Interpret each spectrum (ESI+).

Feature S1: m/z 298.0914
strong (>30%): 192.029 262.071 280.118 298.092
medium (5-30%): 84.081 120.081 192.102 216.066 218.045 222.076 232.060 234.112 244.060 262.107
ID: Ion C13H16NO7+, likely [M+H]+ of C13H15NO7; structure open. This scan alone may not settle the call. Observed at 39 s.
Assigned peaks: 84.081 = C5H10N+; 120.081 = C8H10N+; 192.029 = C9H6NO4+; 192.102 = C11H14NO2+; 216.066 = C12H10NO3+ (loss of CH6O4); 218.045 = C11H8NO4+ (loss of C2H8O3); 222.076 = C11H12NO4+ (loss of C2H4O3); 232.060 = C12H10NO4+ (loss of CH6O3); 244.060 = C13H10NO4+ (loss of 3 H2O); 262.071 = C13H12NO5+ (loss of 2 H2O); 298.092 = precursor

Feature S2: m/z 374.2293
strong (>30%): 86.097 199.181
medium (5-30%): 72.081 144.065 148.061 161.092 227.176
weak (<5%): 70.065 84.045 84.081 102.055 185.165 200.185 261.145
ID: Tentatively Ile-Ile-Glu, CCC(C)C(N)C(=O)NC(C(=O)NC(CCC(=O)O)C(=O)O)C(C)CC or a related isomer (C17H31N3O6, [M+H]+). Observed at 106 s.
Assigned peaks: 72.081 = C4H10N+; 86.097 = C5H12N+; 144.065 = C6H10NO3+; 148.061 = C5H10NO4+; 161.092 = C6H13N2O3+; 199.181 = C11H23N2O+; 227.176 = C12H23N2O2+
Ranked candidates for C17H31N3O6 [M+H]+: Ile-Ile-Glu, CCC(C)C(N)C(=O)NC(C(=O)NC(CCC(=O)O)C(=O)O)C(C)CC, p=0.16; Leu-Leu-Glu, CC(C)CC(N)C(=O)NC(CC(C)C)C(=O)NC(CCC(=O)O)C(=O)O, p=0.10; Ile-Leu-Glu, CCC(C)C(N)C(=O)NC(CC(C)C)C(=O)NC(CCC(=O)O)C(=O)O, p=0.07; Leu-Ile-Glu, CCC(C)C(NC(=O)C(N)CC(C)C)C(=O)NC(CCC(=O)O)C(=O)O, p=0.05; not listed, p=0.62

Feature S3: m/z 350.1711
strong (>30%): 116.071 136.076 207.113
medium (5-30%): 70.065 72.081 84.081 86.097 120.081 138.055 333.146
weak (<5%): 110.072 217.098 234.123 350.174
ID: Tentatively Ala-Tyr-Pro, CC(N)C(=O)NC(Cc1ccc(O)cc1)C(=O)N1CCCC1C(=O)O or a related isomer (C17H23N3O5, [M+H]+). Class: Carboxylic acids and derivatives. Observed at 57 s.
Assigned peaks: 70.065 = C4H8N+; 72.081 = C4H10N+; 84.081 = C5H10N+; 86.097 = C5H12N+; 110.072 = C5H8N3+; 116.071 = C5H10NO2+; 120.081 = C8H10N+; 136.076 = C8H10NO+; 138.055 = C7H8NO2+; 207.113 = C11H15N2O2+; 217.098 = C12H13N2O2+; 234.123 = C12H16N3O2+; 333.146 = C17H21N2O5+ (loss of NH3); 350.174 = precursor
Ranked candidates for C17H23N3O5 [M+H]+: Ala-Tyr-Pro, CC(N)C(=O)NC(Cc1ccc(O)cc1)C(=O)N1CCCC1C(=O)O, p=0.10; not listed, p=0.90

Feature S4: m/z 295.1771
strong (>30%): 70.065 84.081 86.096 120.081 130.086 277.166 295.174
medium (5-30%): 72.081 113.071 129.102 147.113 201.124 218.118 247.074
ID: Precursor loses H2O to 277.166. Formula candidates: C14H23N4O3+, score 0.86. The first would be C14H22N4O3 as [M+H]+. If C14H23N4O3+: main product ions: 277.166 C14H21N4O2+, 218.118 C13H16NO2+, 201.124 C9H17N2O3+, 147.113 C6H15N2O2+, 130.086 C6H12NO2+, 129.102 C6H13N2O+, 120.081 C8H10N+, 113.071 C5H9N2O+, 86.096 C5H12N+, 84.081 C5H10N+, 72.081 C4H10N+, 70.065 C4H8N+. Observed at 45 s.

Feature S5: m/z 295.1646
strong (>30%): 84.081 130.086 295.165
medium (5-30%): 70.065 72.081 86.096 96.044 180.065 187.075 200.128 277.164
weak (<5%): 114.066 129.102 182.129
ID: Ion C15H23N2O4+, likely [M+H]+ of C15H22N2O4; structure open. Class: Carboxylic acids and derivatives. Observed at 40 s.
Assigned peaks: 70.065 = C4H8N+; 72.081 = C4H10N+; 84.081 = C5H10N+; 86.096 = C5H12N+; 96.044 = C5H6NO+; 129.102 = C6H13N2O+; 130.086 = C6H12NO2+; 180.065 = C9H10NO3+; 187.075 = C12H11O2+; 200.128 = C10H18NO3+ (loss of C5H5NO); 295.165 = precursor
Ranked candidates for C15H22N2O4 [M+H]+: NCCCCC(NC(Cc1ccccc1)C(=O)O)C(=O)O, p=0.50; CC(O)C(C)C(N)C(=O)NC(Cc1ccccc1)C(=O)O, p=0.06; not listed, p=0.44

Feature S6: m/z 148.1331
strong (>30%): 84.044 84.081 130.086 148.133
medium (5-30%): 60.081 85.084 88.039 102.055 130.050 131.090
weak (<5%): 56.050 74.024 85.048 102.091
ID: Ion formula C7H18NO2+; adduct and structure open. Possibly formed in the source. Observed at 17 s.

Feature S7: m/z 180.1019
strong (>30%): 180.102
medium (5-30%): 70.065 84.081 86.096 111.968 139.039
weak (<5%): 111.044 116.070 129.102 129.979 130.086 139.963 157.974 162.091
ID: Ion C10H14NO2+, likely [M+H]+ of C10H13NO2; structure open. Observed at 29 s.

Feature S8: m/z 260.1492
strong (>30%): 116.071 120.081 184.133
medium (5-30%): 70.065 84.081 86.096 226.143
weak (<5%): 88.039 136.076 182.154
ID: Ion formula probably C12H22NO5+. Observed at 132 s.
Assigned peaks: 70.065 = C4H8N+; 84.081 = C5H10N+; 86.096 = C5H12N+; 116.071 = C5H10NO2+; 120.081 = C8H10N+; 136.076 = C8H10NO+; 184.133 = C10H18NO2+ (loss of C2H4O3)

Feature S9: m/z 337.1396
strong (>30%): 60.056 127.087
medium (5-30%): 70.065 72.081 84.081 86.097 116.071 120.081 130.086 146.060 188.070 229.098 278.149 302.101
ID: Formula candidates: C16H21N2O6+, score 0.68. The first would be C16H20N2O6 as [M+H]+. If C16H21N2O6+: assigned ions: 302.101 C16H16NO5+, 229.098 C13H13N2O2+, 188.070 C11H10NO2+, 146.060 C9H8NO+, 130.086 C6H12NO2+, 127.087 C6H11N2O+, 120.081 C8H10N+, 116.071 C5H10NO2+, 86.097 C5H12N+, 84.081 C5H10N+, 72.081 C4H10N+, 70.065 C4H8N+. Observed at 63 s.

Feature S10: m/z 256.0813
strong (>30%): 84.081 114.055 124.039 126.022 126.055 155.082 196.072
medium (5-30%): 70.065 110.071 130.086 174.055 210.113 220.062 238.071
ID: Precursor loses H2O to 238.071, C5H8O4 to 124.039. Low-mass fragments fit 130.086 C6H12NO2+, 114.055 C5H8NO2+, 84.081 C5H10N+, 70.065 C4H8N+. Observed at 21 s.

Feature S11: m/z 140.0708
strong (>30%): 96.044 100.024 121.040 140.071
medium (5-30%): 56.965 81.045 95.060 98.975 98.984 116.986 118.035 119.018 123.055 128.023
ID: Ion formula probably C7H10NO2+. The call may need more than this one scan. Observed at 18 s.

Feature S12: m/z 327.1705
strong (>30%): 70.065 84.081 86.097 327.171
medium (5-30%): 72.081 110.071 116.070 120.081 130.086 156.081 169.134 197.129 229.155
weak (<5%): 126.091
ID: Ion formula probably C19H23N2O3+. This scan alone may not settle the call. Observed at 139 s.
Assigned peaks: 70.065 = C4H8N+; 72.081 = C4H10N+; 84.081 = C5H10N+; 86.097 = C5H12N+; 116.070 = C5H10NO2+; 120.081 = C8H10N+; 126.091 = C7H12NO+; 130.086 = C6H12NO2+; 156.081 = C11H10N+; 169.134 = C9H17N2O+; 197.129 = C10H17N2O2+; 327.171 = precursor

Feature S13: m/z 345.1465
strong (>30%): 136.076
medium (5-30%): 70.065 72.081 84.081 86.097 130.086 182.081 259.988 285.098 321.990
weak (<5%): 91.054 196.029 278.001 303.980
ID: Likely Tyr-Tyr, NC(Cc1ccc(O)cc1)C(=O)NC(Cc1ccc(O)cc1)C(=O)O or a close isomer (C18H20N2O5, [M+H]+). Class: Carboxylic acids and derivatives. Observed at 59 s.
Assigned peaks: 70.065 = C4H8N+; 72.081 = C4H10N+; 84.081 = C5H10N+; 86.097 = C5H12N+; 130.086 = C6H12NO2+; 136.076 = C8H10NO+; 182.081 = C9H12NO3+; 285.098 = C16H15NO4+•
Ranked candidates for C18H20N2O5 [M+H]+: Tyr-Tyr, NC(Cc1ccc(O)cc1)C(=O)NC(Cc1ccc(O)cc1)C(=O)O, p=0.72; not listed, p=0.28

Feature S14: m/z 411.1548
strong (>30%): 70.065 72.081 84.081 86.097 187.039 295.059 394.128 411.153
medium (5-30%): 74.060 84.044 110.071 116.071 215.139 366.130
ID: Precursor loses NH3 to 394.128. Formula candidates: C22H23N2O6+, score 0.78; C14H27N4O8S+, score 0.18. If C22H23N2O6+: fragments: 394.128 C22H20NO6+, 295.059 C17H11O5+, 187.039 C11H7O3+, 116.071 C5H10NO2+, 86.097 C5H12N+, 84.081 C5H10N+, 84.044 C4H6NO+, 74.060 C3H8NO+, 72.081 C4H10N+, 70.065 C4H8N+. Observed at 131 s.

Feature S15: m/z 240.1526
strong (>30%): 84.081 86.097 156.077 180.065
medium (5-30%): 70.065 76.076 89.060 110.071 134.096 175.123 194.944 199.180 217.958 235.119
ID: Low-mass fragments fit 134.096 C9H12N+, 110.071 C5H8N3+, 86.097 C5H12N+, 84.081 C5H10N+, 70.065 C4H8N+. Observed at 87 s.

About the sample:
Source: Mus musculus
Acquired on: Q Exactive
Preparation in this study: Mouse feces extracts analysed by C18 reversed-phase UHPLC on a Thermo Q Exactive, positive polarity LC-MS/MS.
Genotype: ob/ob leptin-deficient
Material: feces
Medium: normal chow diet
Data set: SEED - Fpr1
